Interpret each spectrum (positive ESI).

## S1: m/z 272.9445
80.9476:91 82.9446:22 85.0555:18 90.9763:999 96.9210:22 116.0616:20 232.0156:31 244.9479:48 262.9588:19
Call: Likely inorganic or metal-containing ion. (p = 0.80). Retention time: 0.7 min.

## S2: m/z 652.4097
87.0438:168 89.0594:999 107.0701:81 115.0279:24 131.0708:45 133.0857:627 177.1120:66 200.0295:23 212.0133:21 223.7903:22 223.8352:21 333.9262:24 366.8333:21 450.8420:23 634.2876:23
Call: Likely HO-PEG14-OH, OCCOCCOCCOCCOCCOCCOCCOCCOCCOCCOCCOCCOCCOCCO (C28H58O15, [M+NH4]+). Class: Organooxygen compounds. (p = 0.86). Retention time: 6.6 min.
Peak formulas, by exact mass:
- m/z 87.0438 C4H7O2+
- m/z 89.0594 C4H9O2+ (*CCOCCO)
- m/z 107.0701 C4H11O3+ (*OCCOCCO)
- m/z 131.0708 C6H11O3+
- m/z 133.0857 C6H13O3+ (*CCOCCOCCO)
- m/z 177.1120 C8H17O4+ (*CCOCCOCCOCCO)
Chance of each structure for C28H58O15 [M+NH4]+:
- HO-PEG14-OH, OCCOCCOCCOCCOCCOCCOCCOCCOCCOCCOCCOCCOCCOCCO 0.86
- none of these 0.14

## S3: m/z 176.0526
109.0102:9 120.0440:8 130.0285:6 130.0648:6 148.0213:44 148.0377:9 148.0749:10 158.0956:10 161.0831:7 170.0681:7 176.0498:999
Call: Precursor loses C2H4 to 148.0213. Formula candidates: C10H10NS+ 0.68. Top candidate: [M+H]+ of C10H9NS. Under C10H10NS+: main product ions: 148.0213 C8H6NS+, 130.0648 C9H8N+, 109.0102 C6H5S+. Retention time: 10.3 min.

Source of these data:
Source given for the study: environmental samples
Acquired on: Q Exactive
Preparation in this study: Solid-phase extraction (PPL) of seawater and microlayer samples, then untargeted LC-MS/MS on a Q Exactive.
Run details: extract: solid-phase extraction (PPL); setting: seaspray mesocosm; material: dissolved organic matter
Project: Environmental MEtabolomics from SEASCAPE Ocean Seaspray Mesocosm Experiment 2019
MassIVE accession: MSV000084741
